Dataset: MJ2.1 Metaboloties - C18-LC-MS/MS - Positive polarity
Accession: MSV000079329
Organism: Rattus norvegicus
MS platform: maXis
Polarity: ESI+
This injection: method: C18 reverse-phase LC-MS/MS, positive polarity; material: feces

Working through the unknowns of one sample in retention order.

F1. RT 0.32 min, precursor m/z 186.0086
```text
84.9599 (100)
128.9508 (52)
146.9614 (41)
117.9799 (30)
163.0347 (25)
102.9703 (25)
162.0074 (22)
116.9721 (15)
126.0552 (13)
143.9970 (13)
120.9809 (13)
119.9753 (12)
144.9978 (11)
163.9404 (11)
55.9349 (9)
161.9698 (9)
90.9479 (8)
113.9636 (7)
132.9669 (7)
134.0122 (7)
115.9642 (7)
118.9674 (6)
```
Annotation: Likely inorganic or metal-containing ion.

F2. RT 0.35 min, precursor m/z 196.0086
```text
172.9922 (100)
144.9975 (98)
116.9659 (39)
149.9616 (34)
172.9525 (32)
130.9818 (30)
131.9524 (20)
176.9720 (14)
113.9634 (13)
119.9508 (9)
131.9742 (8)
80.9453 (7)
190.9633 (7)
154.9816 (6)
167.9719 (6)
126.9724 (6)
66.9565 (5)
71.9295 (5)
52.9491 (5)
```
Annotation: Likely inorganic or metal-containing ion.

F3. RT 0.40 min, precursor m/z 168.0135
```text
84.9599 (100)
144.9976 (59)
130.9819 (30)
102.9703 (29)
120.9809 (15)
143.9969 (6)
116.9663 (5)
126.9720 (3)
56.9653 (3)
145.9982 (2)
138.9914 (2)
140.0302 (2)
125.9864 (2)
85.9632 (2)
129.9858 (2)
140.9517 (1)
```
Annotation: Likely inorganic or metal-containing ion.

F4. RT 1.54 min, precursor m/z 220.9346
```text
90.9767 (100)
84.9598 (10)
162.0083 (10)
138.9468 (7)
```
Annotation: Likely inorganic or metal-containing ion.

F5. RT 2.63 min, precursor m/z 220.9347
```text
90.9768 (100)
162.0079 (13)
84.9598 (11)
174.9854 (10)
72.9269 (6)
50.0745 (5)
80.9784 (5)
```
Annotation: Likely inorganic or metal-containing ion.

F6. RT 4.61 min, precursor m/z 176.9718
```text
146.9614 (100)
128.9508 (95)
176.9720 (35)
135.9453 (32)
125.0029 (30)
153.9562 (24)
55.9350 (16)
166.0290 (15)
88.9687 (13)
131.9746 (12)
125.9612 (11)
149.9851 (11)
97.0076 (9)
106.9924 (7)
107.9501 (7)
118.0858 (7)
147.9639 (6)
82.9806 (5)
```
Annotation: Likely inorganic or metal-containing ion.

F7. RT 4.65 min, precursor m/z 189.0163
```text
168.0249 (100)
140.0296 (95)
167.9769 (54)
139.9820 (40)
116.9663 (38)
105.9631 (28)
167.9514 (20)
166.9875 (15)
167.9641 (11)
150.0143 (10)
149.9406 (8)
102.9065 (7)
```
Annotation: Likely inorganic or metal-containing ion.

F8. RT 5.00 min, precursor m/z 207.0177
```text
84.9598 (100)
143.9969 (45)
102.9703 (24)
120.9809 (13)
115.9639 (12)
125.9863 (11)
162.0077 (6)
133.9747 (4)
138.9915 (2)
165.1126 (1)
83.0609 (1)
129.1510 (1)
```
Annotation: Likely inorganic or metal-containing ion.
